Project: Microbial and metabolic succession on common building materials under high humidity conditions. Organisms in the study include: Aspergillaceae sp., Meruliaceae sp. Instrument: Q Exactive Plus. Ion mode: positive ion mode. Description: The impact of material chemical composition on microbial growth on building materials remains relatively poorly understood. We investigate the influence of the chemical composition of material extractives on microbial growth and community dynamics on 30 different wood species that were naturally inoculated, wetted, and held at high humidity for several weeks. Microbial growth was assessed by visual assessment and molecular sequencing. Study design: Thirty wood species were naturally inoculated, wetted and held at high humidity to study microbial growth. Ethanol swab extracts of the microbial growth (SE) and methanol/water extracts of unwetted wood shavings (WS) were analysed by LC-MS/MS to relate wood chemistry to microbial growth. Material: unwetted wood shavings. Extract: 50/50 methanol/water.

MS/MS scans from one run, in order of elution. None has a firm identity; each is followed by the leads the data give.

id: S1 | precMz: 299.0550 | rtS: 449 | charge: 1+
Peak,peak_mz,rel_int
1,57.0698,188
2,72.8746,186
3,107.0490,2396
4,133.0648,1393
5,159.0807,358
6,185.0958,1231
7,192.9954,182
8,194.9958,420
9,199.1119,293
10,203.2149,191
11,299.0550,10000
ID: Low-mass fragments fit 57.0698 C4H9+. Candidate ion formulas, none certain: C17H15OS2+ 0.17.

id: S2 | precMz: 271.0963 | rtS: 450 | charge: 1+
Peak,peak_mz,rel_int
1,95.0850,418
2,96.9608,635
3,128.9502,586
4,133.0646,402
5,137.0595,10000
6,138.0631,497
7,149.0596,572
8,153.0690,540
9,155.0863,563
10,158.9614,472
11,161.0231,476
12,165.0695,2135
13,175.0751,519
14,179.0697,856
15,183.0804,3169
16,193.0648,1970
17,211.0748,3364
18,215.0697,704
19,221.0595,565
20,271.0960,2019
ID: C16H15O4+; most likely C16H14O4 as [M+H]+. No structure assigned. (p = 0.75).
Structure candidates for C16H14O4 [M+H]+, most likely first: COc1cc(C=Cc2ccc(O)c(C=O)c2)ccc1O: 34%; COc1cc(C=Cc2ccc(O)cc2)cc(C=O)c1O (in silico): 3%; something else: 63%
Peaks: m/z 271.0960 C16H15O4+ precursor; m/z 221.0595 C15H9O2+; m/z 215.0697 C13H11O3+; m/z 211.0748 C14H11O2+; m/z 193.0648 C14H9O+; m/z 183.0804 C13H11O+; m/z 179.0697 C10H11O3+; m/z 175.0751 C11H11O2+; m/z 165.0695 C13H9+; m/z 161.0231 C9H5O3+; m/z 155.0863 C12H11+; m/z 153.0690 C12H9+; m/z 149.0596 C9H9O2+; m/z 137.0595 C8H9O2+; m/z 133.0646 C9H9O+

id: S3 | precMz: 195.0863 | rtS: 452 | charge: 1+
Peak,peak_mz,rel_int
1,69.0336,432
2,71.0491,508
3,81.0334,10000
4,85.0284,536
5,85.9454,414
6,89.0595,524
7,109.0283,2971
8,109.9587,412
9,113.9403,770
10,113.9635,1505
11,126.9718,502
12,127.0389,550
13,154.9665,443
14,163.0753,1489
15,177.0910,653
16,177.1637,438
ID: Tentatively Quebrachitol, COC1C(O)C(O)C(O)C(O)C1O or a related isomer (C7H14O6, [M+H]+). (p = 0.50).
Structure candidates for C7H14O6 [M+H]+, most likely first: Quebrachitol, COC1C(O)C(O)C(O)C(O)C1O: 21%; something else: 79%
Peaks: m/z 127.0389 C6H7O3+; m/z 109.0283 C6H5O2+; m/z 89.0595 C4H9O2+; m/z 85.0284 C4H5O2+; m/z 81.0334 C5H5O+; m/z 71.0491 C4H7O+; m/z 69.0336 C4H5O+

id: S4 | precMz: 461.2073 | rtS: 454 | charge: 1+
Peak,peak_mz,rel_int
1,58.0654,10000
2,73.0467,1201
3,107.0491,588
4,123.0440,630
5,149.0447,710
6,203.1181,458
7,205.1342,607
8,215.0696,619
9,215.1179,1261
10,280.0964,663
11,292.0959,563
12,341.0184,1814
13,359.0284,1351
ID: Low-mass fragments fit 123.0440 C7H7O2+, 107.0491 C7H7O+, 58.0654 C3H8N+. Candidate ion formulas, none certain: C27H29N2O5+ 0.49.

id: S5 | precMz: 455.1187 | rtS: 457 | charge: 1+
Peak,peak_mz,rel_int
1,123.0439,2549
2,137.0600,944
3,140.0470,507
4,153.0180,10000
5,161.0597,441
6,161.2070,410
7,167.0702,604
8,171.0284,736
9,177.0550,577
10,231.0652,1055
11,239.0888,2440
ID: Tentative composition C20H23O12+. A better scan would help confirm this. (p = 0.84).
Peaks: m/z 231.0652 C13H11O4+; m/z 177.0550 C10H9O3+; m/z 171.0284 C7H7O5+; m/z 167.0702 C9H11O3+; m/z 161.0597 C10H9O2+; m/z 153.0180 C7H5O4+; m/z 137.0600 C8H9O2+; m/z 123.0439 C7H7O2+

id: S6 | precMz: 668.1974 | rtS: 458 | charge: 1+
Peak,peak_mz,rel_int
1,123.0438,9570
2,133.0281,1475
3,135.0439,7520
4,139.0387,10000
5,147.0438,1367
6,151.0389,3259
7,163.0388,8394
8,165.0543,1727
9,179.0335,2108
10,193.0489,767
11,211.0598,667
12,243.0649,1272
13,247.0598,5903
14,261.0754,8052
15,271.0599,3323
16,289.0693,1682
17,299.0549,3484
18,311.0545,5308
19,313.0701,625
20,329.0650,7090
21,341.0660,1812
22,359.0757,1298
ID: Tentative composition C33H34NO14+. (p = 0.81).
Peaks: m/z 359.0757 C18H15O8+; m/z 341.0660 C18H13O7+; m/z 329.0650 C17H13O7+; m/z 313.0701 C17H13O6+; m/z 311.0545 C17H11O6+; m/z 299.0549 C16H11O6+; m/z 289.0693 C15H13O6+; m/z 271.0599 C15H11O5+; m/z 261.0754 C14H13O5+; m/z 247.0598 C13H11O5+; m/z 243.0649 C14H11O4+; m/z 211.0598 C10H11O5+; m/z 193.0489 C10H9O4+; m/z 179.0335 C9H7O4+; m/z 165.0543 C9H9O3+; m/z 163.0388 C9H7O3+; m/z 151.0389 C8H7O3+; m/z 147.0438 C9H7O2+; m/z 139.0387 C7H7O3+; m/z 135.0439 C8H7O2+; m/z 133.0281 C8H5O2+; m/z 123.0438 C7H7O2+

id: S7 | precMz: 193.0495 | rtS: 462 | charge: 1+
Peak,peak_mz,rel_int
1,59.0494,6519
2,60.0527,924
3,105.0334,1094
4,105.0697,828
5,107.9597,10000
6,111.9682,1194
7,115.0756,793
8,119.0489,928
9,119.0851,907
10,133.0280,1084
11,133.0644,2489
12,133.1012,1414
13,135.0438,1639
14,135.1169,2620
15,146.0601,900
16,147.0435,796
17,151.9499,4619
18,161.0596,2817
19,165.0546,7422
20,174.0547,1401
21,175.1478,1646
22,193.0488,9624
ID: Tentative composition C10H9O4+.

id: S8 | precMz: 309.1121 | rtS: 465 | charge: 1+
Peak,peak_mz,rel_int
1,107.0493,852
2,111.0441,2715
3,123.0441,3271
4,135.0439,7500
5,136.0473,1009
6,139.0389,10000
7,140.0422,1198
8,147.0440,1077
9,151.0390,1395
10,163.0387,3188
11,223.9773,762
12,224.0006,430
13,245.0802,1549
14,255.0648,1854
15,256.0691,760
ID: C19H17O4+; most likely C19H16O4 as [M+H]+. No structure assigned. (p = 0.78).
Peaks: m/z 255.0648 C15H11O4+; m/z 245.0802 C14H13O4+; m/z 163.0387 C9H7O3+; m/z 151.0390 C8H7O3+; m/z 147.0440 C9H7O2+; m/z 139.0389 C7H7O3+; m/z 135.0439 C8H7O2+; m/z 123.0441 C7H7O2+; m/z 111.0441 C6H7O2+; m/z 107.0493 C7H7O+

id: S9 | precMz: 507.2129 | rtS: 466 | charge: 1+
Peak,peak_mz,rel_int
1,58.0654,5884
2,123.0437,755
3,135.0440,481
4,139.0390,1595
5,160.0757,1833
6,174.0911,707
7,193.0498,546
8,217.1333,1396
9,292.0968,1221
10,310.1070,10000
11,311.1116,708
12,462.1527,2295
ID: Tentative composition C28H31N2O7+. (p = 0.69).
Peaks: m/z 462.1527 C26H24NO7+; m/z 310.1070 C18H16NO4+; m/z 292.0968 C18H14NO3+; m/z 217.1333 C13H17N2O+; m/z 193.0498 C10H9O4+; m/z 174.0911 C11H12NO+; m/z 160.0757 C10H10NO+; m/z 139.0390 C7H7O3+; m/z 135.0440 C8H7O2+; m/z 123.0437 C7H7O2+; m/z 58.0654 C3H8N+

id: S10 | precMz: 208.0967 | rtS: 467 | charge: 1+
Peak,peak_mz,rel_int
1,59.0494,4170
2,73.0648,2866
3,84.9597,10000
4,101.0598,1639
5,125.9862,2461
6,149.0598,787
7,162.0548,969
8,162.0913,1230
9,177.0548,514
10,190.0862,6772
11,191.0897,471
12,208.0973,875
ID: Composition C11H14NO3+; not identified further. A better scan would help confirm this. (p = 0.97).
Peaks: m/z 208.0973 C11H14NO3+ precursor; m/z 190.0862 C11H12NO2+; m/z 177.0548 C10H9O3+; m/z 162.0913 C10H12NO+; m/z 162.0548 C9H8NO2+; m/z 149.0598 C9H9O2+; m/z 101.0598 C5H9O2+; m/z 73.0648 C4H9O+; m/z 59.0494 C3H7O+

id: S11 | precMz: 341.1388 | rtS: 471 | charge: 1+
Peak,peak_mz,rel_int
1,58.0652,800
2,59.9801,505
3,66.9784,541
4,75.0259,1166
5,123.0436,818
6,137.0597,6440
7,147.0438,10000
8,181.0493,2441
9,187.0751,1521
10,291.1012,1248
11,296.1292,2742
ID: Tentative composition C20H21O5+. (p = 0.65).
Structure candidates for C20H20O5 [M+H]+, most likely first: COc1cc(CCC(=O)CC(=O)C=Cc2ccc(O)cc2)ccc1O: 16%; something else: 84%
Peaks: m/z 291.1012 C19H15O3+; m/z 187.0751 C12H11O2+; m/z 181.0493 C9H9O4+; m/z 147.0438 C9H7O2+; m/z 137.0597 C8H9O2+; m/z 123.0436 C7H7O2+

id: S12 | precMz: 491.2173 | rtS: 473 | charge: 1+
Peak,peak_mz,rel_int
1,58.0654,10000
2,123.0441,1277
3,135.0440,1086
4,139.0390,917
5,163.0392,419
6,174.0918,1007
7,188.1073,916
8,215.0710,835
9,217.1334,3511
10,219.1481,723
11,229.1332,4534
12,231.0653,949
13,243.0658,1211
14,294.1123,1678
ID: Tentative composition C28H31N2O6+. (p = 0.81).
Peaks: m/z 294.1123 C18H16NO3+; m/z 243.0658 C14H11O4+; m/z 231.0653 C13H11O4+; m/z 229.1332 C14H17N2O+; m/z 219.1481 C13H19N2O+; m/z 217.1334 C13H17N2O+; m/z 215.0710 C13H11O3+; m/z 188.1073 C12H14NO+; m/z 174.0918 C11H12NO+; m/z 163.0392 C9H7O3+; m/z 139.0390 C7H7O3+; m/z 135.0440 C8H7O2+; m/z 123.0441 C7H7O2+; m/z 58.0654 C3H8N+

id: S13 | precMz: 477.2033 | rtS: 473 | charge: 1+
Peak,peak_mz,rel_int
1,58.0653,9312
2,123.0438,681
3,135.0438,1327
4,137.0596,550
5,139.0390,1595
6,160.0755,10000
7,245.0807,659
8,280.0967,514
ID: Tentative composition C27H29N2O6+. (p = 0.62).
Structure candidates for C27H28N2O6 [M+H]+, most likely first: Yuremamine, CN(C)CCc1c2n(c3ccccc13)C(c1cc(O)c(O)c(O)c1)C(O)C2c1ccc(O)cc1O: 25%; CN(C)CCc1c(C2c3ccc(O)cc3OC(c3cc(O)c(O)c(O)c3)C2O)[nH]c2ccccc12: 8%; something else: 67%
Peaks: m/z 280.0967 C17H14NO3+; m/z 245.0807 C14H13O4+; m/z 160.0755 C10H10NO+; m/z 139.0390 C7H7O3+; m/z 137.0596 C8H9O2+; m/z 135.0438 C8H7O2+; m/z 123.0438 C7H7O2+; m/z 58.0653 C3H8N+

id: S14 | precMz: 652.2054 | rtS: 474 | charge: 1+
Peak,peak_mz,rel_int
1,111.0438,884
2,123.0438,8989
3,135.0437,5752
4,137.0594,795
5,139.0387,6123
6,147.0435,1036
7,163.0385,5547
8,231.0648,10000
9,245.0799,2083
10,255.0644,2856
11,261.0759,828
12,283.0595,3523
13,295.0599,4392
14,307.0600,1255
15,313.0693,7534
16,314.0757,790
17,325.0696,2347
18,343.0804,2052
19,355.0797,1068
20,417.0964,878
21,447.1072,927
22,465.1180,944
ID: Low-mass fragments fit 139.0387 C7H7O3+, 123.0438 C7H7O2+, 111.0438 C6H7O2+.

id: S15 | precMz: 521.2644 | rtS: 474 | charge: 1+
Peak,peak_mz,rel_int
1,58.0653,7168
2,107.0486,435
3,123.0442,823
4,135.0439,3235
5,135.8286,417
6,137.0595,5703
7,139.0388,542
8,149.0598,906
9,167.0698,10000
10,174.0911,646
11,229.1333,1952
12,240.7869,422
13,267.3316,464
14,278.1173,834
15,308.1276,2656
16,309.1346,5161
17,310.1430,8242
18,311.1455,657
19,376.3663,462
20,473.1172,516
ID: Low-mass fragments fit 139.0388 C7H7O3+, 123.0442 C7H7O2+, 58.0653 C3H8N+. Candidate ion formulas, none certain: C30H37N2O6+ 0.33.

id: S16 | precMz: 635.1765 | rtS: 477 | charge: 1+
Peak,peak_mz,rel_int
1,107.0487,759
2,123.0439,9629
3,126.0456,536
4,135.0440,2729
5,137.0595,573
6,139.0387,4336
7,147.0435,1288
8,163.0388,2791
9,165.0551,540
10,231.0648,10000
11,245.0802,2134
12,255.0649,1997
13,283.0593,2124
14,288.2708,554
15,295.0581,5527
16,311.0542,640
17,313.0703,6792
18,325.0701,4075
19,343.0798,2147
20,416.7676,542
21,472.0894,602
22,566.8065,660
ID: Low-mass fragments fit 139.0387 C7H7O3+, 123.0439 C7H7O2+.

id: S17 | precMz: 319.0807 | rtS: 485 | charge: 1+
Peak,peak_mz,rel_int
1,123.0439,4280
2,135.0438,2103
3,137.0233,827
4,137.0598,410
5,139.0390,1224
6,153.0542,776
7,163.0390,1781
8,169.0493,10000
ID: C16H15O7+; most likely C16H14O7 as [M+H]+. No structure assigned. (p = 0.90).
Peaks: m/z 169.0493 C8H9O4+; m/z 163.0390 C9H7O3+; m/z 153.0542 C8H9O3+; m/z 139.0390 C7H7O3+; m/z 137.0598 C8H9O2+; m/z 137.0233 C7H5O3+; m/z 135.0438 C8H7O2+; m/z 123.0439 C7H7O2+

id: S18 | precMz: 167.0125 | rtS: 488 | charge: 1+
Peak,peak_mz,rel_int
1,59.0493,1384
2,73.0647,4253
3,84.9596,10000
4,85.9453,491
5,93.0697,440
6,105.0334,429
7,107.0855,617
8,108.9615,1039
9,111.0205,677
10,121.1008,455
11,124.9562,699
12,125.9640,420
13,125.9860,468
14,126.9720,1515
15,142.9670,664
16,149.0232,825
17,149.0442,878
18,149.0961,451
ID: Low-mass fragments fit 59.0493 C3H7O+.

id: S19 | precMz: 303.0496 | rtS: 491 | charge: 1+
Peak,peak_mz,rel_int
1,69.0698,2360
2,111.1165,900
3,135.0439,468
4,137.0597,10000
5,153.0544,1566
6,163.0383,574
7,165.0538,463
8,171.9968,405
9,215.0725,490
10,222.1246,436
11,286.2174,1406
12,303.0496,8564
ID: Tentative composition C15H11O7+. Another ion of the same compound would help confirm this.

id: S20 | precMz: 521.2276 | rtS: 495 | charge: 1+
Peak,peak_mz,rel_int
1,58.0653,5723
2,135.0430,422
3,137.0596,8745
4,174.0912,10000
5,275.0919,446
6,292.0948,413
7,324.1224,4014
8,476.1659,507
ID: Low-mass fragments fit 58.0653 C3H8N+. Candidate ion formulas, none certain: C21H37N4O9S+ 0.08.

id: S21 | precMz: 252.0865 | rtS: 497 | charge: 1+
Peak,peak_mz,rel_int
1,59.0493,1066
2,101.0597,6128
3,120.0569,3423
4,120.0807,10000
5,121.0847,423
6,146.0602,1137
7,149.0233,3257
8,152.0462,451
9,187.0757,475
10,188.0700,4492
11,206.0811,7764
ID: [M+H]+ of C12H13NO5, probably n-carboxyacetyl-d-phenylalanine, O=C(O)CC(=O)NC(Cc1ccccc1)C(=O)O. Class: Carboxylic acids and derivatives. (p = 0.71).
Structure candidates for C12H13NO5 [M+H]+, most likely first: n-carboxyacetyl-d-phenylalanine, O=C(O)CC(=O)NC(Cc1ccccc1)C(=O)O: 71%; something else: 29%
Peaks: m/z 206.0811 C11H12NO3+; m/z 188.0700 C11H10NO2+; m/z 149.0233 C8H5O3+; m/z 146.0602 C9H8NO+; m/z 120.0807 C8H10N+ phenylalanine immonium; m/z 120.0569 C8H8O+•; m/z 101.0597 C5H9O2+; m/z 59.0493 C3H7O+

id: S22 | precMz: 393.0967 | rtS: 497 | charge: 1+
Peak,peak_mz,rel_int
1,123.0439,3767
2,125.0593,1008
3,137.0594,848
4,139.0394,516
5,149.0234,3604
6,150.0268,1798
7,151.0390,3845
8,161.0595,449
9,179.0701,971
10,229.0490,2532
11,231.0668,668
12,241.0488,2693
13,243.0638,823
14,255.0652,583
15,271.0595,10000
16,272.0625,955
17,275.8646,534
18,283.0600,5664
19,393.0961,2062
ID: Tentative composition C22H17O7+. (p = 0.57).
Peaks: m/z 393.0961 C22H17O7+ precursor; m/z 283.0600 C16H11O5+; m/z 271.0595 C15H11O5+; m/z 255.0652 C15H11O4+; m/z 243.0638 C14H11O4+; m/z 241.0488 C14H9O4+; m/z 229.0490 C13H9O4+; m/z 179.0701 C10H11O3+; m/z 161.0595 C10H9O2+; m/z 151.0390 C8H7O3+; m/z 149.0234 C8H5O3+; m/z 139.0394 C7H7O3+; m/z 137.0594 C8H9O2+; m/z 125.0593 C7H9O2+; m/z 123.0439 C7H7O2+
